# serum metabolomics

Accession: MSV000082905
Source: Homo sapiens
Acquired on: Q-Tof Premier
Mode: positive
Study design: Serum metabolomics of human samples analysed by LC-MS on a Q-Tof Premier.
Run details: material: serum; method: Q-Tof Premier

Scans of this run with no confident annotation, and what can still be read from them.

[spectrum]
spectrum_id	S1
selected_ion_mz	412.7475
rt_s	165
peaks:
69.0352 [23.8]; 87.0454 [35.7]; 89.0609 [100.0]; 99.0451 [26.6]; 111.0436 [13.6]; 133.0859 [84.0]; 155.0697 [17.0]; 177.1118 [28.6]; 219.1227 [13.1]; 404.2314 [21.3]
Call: Low-mass fragments fit 89.0609 C4H9O2+, 87.0454 C4H7O2+, 69.0352 C4H5O+. Possible markers: 89.0609 (polyethylene glycol unit).

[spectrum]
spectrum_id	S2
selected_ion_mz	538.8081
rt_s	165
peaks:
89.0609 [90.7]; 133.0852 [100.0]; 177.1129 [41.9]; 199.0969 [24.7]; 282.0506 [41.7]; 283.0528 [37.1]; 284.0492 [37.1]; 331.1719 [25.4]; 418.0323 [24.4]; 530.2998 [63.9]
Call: Low-mass fragments fit 89.0609 C4H9O2+. Possible markers: 89.0609 (polyethylene glycol unit).

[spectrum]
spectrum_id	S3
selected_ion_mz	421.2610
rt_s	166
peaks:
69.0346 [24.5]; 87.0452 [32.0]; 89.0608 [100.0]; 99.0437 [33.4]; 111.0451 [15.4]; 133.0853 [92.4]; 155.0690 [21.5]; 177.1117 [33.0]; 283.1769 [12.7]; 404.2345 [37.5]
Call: Low-mass fragments fit 89.0608 C4H9O2+, 87.0452 C4H7O2+, 69.0346 C4H5O+. Possible markers: 89.0608 (polyethylene glycol unit).

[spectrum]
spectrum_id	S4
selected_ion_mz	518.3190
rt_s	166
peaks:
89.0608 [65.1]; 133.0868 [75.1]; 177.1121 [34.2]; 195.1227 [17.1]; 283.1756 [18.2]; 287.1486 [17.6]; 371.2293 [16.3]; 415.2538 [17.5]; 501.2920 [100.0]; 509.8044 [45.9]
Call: Ion formula probably C22H48NO12+. This spectrum alone may not be enough to confirm it.
Fragment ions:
- 501.2920 C22H45O12+ (NH3 lost)
- 415.2538 C18H39O10+ (C4H9NO2 lost)
- 371.2293 C16H35O9+ (C6H13NO3 lost)
- 283.1756 C12H27O7+
- 195.1227 C8H19O5+
- 177.1121 C8H17O4+
- 133.0868 C6H13O3+
- 89.0608 C4H9O2+
Candidates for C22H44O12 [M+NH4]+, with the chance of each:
- 0.26 COC(=O)CCOCCOCCOCCOCCOCCOCCOCCOCCOCCO
- 0.74 other

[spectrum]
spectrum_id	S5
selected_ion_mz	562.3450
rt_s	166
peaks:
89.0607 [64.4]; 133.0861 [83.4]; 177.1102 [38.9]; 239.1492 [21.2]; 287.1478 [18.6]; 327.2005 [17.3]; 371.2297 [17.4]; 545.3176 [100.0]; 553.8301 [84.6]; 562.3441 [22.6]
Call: Low-mass fragments fit 89.0607 C4H9O2+. Possible markers: 89.0607 (polyethylene glycol unit).

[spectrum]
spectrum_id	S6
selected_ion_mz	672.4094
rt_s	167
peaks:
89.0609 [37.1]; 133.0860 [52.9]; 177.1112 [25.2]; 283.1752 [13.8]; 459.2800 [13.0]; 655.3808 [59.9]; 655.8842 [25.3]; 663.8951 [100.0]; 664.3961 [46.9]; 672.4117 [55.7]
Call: Low-mass fragments fit 89.0609 C4H9O2+. Possible markers: 89.0609 (polyethylene glycol unit).

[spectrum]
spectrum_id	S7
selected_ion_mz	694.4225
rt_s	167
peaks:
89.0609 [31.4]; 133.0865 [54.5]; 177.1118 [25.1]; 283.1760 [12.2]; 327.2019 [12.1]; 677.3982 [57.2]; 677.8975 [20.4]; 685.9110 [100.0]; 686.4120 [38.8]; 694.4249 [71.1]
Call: Mass differences fit NH3 to 677.3982. Low-mass fragments fit 89.0609 C4H9O2+. Possible markers: 89.0609 (polyethylene glycol unit).

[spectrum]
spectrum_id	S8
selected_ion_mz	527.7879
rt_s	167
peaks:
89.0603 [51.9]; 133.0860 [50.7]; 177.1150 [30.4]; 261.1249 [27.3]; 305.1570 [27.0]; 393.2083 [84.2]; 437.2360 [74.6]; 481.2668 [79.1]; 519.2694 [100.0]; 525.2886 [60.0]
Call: Low-mass fragments fit 89.0603 C4H9O2+. Possible markers: 89.0603 (polyethylene glycol unit).
